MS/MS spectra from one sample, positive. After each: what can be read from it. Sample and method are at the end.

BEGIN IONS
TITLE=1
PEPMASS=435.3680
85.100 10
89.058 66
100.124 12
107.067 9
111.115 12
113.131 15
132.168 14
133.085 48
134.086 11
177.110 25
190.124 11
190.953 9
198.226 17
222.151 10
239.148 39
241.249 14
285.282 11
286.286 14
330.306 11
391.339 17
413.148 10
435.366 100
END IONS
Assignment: Tentative composition C24H51O6+. This scan alone may not settle the call. Retention time: 7.0 min.

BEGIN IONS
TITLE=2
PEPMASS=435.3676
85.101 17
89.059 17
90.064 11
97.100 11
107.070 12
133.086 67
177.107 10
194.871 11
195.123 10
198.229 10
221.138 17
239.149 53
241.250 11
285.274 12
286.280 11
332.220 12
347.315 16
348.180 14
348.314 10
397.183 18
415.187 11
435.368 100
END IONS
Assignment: Likely formula C24H50O6 ([M+H]+, ion C24H51O6+). (p = 0.84). Retention time: 7.0 min.
Peaks: 435.368: C24H51O6+ (precursor); 347.315: C20H43O4+ (C4H8O2 lost); 241.250: C16H33O+; 239.149: C10H23O6+; 195.123: C8H19O5+; 107.070: C4H11O3+; 97.100: C7H13+; 85.101: C6H13+
Candidates for C24H50O6 [M+H]+, with the chance of each: 0.38 CCCCCCCCCCCCCCOCCOCCOCCOCCOCCO; 0.10 CCCCCCCCOCCOCCOCCOCCOCCOCCCCCC; 0.08 CCCCCCCOCCOCCOCCOCCOCCOCCCCCCC; 0.04 CCCCCCCCCCOCCOCCOCCOCCOCCOCCCC; 0.03 2-[2-(3-hexadecylperoxy-2-methoxypropoxy)ethoxy]ethanol, CCCCCCCCCCCCCCCCOOCC(COCCOCCO)OC; 0.37 something else

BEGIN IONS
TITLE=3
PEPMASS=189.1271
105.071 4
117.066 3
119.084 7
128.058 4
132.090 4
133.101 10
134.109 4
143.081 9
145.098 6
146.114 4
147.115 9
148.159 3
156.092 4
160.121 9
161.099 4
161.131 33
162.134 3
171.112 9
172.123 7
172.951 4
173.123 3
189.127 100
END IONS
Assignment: Composition C13H17O+; not identified further. This scan alone may not settle the call. Retention time: 7.3 min.

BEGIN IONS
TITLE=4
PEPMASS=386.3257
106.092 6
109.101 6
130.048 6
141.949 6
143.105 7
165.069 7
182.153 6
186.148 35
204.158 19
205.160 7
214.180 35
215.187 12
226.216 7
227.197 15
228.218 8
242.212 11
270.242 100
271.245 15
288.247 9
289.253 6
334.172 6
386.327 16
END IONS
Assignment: Tentative composition C22H44NO4+. (p = 0.81). Retention time: 7.3 min.
Peaks: 386.327: C22H44NO4+ (precursor); 289.253: C20H33O+ (C2H11NO3 lost); 270.242: C16H32NO2+; 242.212: C14H28NO2+; 226.216: C14H28NO+; 214.180: C12H24NO2+; 204.158: C10H22NO3+; 186.148: C10H20NO2+; 182.153: C11H20NO+; 109.101: C8H13+

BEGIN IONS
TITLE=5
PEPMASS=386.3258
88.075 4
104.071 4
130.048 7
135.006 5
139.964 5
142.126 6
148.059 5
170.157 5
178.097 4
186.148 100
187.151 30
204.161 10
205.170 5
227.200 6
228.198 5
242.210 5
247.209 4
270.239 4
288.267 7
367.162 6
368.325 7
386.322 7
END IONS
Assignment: Tentative composition C22H44NO4+. (p = 0.68). Retention time: 7.3 min.
Peaks: 386.322: C22H44NO4+ (precursor); 288.267: C20H34N+ (C2H10O4 lost); 242.210: C14H28NO2+; 227.200: C14H27O2+; 204.161: C10H22NO3+; 186.148: C10H20NO2+; 148.059: C5H10NO4+; 104.071: C4H10NO2+; 88.075: C4H10NO+

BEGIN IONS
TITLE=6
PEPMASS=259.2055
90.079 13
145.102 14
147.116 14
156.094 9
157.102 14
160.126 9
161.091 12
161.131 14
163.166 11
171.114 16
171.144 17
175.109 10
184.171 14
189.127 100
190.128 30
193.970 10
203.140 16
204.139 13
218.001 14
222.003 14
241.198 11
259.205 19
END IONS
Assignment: Likely formula C18H26O ([M+H]+, ion C18H27O+). Retention time: 7.3 min.

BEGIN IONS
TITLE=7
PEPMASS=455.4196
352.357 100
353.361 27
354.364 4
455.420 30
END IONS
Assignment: Ranked ion formulas (unconfirmed): C27H55N2O3+, score 0.13. Retention time: 7.3 min.

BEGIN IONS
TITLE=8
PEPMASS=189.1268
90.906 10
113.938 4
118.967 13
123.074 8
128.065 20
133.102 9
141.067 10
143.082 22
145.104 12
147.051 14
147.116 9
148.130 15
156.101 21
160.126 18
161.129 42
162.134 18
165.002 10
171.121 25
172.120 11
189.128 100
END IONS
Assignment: Composition C13H17O+; not identified further. This scan alone may not settle the call. Much of the strong signal is not assigned to this ion. Retention time: 7.3 min.

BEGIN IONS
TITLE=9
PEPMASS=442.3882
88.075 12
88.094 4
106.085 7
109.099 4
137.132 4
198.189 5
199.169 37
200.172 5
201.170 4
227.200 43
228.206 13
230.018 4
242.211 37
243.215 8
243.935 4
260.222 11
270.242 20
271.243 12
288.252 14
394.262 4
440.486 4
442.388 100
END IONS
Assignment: Tentative composition C26H52NO4+. (p = 0.60). Retention time: 7.4 min.
Peaks: 442.388: C26H52NO4+ (precursor); 288.252: C16H34NO3+; 270.242: C16H32NO2+; 260.222: C14H30NO3+; 242.211: C14H28NO2+; 227.200: C14H27O2+; 199.169: C12H23O2+; 137.132: C10H17+; 106.085: C4H12NO2+; 88.075: C4H10NO+

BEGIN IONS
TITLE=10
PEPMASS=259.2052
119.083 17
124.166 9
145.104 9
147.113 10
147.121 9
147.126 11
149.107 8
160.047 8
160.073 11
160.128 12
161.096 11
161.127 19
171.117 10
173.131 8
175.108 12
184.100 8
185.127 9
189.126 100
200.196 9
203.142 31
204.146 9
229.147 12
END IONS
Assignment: Likely formula C18H26O ([M+H]+, ion C18H27O+). (p = 0.87). Retention time: 7.4 min.
Peaks: 203.142: C14H19O+ (C4H8 lost); 189.126: C13H17O+ (C5H10 lost); 173.131: C13H17+ (C5H10O lost); 171.117: C13H15+ (C5H12O lost); 161.096: C11H13O+ (C7H14 lost)
Candidates for C18H26O [M+H]+, with the chance of each: 0.19 Versalide, CCc1cc2c(cc1C(C)=O)C(C)(C)CCC2(C)C; 0.05 traseolide, CC(=O)c1cc2c(cc1C)C(C)(C)C(C)C2C(C)C; 0.05 Tonalide, CC(=O)c1cc2c(cc1C)C(C)(C)C(C)CC2(C)C; 0.04 CC(=O)c1cc2c(cc1C)C(C)(C)CC(C)C2(C)C; 0.67 something else

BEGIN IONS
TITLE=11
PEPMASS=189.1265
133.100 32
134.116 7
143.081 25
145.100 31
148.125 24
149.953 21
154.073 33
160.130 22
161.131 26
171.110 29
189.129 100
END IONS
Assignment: Tentative composition C13H17O+. This scan alone may not settle the call. Retention time: 7.4 min.

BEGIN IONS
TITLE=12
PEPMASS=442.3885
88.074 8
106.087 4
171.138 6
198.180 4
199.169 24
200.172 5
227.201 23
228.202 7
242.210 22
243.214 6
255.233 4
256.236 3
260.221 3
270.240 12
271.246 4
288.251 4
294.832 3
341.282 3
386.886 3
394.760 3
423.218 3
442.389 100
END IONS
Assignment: Tentative composition C26H52NO4+. (p = 0.58). Retention time: 7.4 min.
Peaks: 442.389: C26H52NO4+ (precursor); 288.251: C16H34NO3+; 270.240: C16H32NO2+; 260.221: C14H30NO3+; 255.233: C16H31O2+; 242.210: C14H28NO2+; 227.201: C14H27O2+; 199.169: C12H23O2+; 171.138: C10H19O2+; 106.087: C4H12NO2+

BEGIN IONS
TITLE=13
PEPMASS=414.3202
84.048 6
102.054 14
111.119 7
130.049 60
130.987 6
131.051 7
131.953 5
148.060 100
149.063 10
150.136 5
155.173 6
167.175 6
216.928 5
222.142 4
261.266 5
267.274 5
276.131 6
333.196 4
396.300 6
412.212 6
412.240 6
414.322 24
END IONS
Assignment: [M+H]+ of C23H43NO5; probably Glu-C18:0, CCCCCCCCCCCCCCCCCC(=O)NC(CCC(=O)O)C(=O)O or a near isomer. (p = 0.86). Retention time: 7.4 min.
Peaks: 414.322: C23H44NO5+ (precursor); 148.060: C5H10NO4+; 130.049: C5H8NO3+; 102.054: C4H8NO2+
Candidates for C23H43NO5 [M+H]+, with the chance of each: 0.86 Glu-C18:0, CCCCCCCCCCCCCCCCCC(=O)NC(CCC(=O)O)C(=O)O; 0.14 something else

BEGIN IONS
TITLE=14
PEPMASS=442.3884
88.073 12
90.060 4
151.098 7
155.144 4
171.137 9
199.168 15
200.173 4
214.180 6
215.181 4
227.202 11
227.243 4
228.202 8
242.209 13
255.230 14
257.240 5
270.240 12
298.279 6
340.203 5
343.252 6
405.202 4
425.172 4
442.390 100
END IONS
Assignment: Tentative composition C26H52NO4+. Retention time: 7.4 min.

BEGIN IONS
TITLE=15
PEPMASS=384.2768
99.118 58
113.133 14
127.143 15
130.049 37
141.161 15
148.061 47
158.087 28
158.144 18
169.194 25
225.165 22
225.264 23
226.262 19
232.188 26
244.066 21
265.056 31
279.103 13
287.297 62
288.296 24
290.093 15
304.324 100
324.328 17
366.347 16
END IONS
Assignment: By mass alone: 169.194 C12H25+, 113.133 C8H17+, 99.118 C7H15+. Retention time: 7.4 min.

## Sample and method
Source given for the study: Homo sapiens
Mass spectrometer: maXis
Preparation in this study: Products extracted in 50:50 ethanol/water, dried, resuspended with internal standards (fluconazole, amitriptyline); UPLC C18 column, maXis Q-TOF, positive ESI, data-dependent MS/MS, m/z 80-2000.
Material: personal beauty product
Method: UPLC-Q-TOF maXis positive mode
Dataset: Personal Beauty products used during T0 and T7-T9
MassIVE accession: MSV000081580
